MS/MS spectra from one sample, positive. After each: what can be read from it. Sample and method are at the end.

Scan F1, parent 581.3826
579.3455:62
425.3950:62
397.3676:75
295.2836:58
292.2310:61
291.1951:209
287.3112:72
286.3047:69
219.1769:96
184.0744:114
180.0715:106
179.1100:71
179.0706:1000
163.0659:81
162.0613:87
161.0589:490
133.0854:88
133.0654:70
Ion formula probably C36H53O6+. Another ion of the same compound would help confirm this. Confidence 0.79. RT = 7.8 min.
Fragment ions: m/z 133.0654 C9H9O+; m/z 161.0589 C10H9O2+; m/z 179.0706 C10H11O3+; m/z 291.1951 C18H27O3+

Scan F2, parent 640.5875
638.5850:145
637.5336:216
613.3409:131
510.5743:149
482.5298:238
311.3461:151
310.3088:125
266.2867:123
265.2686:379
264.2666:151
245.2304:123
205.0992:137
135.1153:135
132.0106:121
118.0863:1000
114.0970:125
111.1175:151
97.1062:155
Ion formula probably C39H78NO5+. RT = 12.3 min

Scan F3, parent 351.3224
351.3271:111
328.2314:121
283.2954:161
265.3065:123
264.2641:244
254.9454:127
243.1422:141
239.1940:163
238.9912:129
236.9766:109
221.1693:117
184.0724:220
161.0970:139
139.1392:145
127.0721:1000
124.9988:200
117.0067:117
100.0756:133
No confident formula. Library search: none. RT = 6.1 min

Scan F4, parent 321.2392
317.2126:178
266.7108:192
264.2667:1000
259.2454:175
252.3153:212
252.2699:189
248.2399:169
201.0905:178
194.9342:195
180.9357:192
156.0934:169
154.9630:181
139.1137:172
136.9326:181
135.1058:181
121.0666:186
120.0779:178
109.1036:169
No confident formula. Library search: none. RT = 6.8 min

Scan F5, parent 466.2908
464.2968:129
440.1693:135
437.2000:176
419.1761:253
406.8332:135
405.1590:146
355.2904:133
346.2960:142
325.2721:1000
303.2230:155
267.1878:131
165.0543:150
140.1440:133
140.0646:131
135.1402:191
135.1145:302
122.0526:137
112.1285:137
Ion formula probably C22H45NO7P+. This scan alone may not settle the call. Some main peaks are unassigned, so the spectrum may be mixed. RT = 6.0 min

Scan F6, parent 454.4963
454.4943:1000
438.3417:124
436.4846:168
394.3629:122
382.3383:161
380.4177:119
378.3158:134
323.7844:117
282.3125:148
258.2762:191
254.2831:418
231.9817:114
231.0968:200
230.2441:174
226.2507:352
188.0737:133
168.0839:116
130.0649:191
Mass differences fit H2O to 436.4846. Small ions: 130.0649 C9H8N+. Possible markers: 130.0649 (indole methylene). No confident formula. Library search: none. RT = 7.8 min

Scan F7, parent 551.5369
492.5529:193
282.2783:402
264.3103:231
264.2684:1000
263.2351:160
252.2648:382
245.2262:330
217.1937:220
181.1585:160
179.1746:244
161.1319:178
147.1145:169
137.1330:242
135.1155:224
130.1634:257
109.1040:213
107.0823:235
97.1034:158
Small ions: 161.1319 C12H17+, 137.1330 C10H17+. No confident formula. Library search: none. RT = 10.6 min

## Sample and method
Organism listed for the study: Pseudomonas aeruginosa group
Acquired on: maXis
Health: cystic fibrosis
Material: sputum culture in artificial CF medium
Setting: pH 7.5
Dataset: WinCF pH Experiments
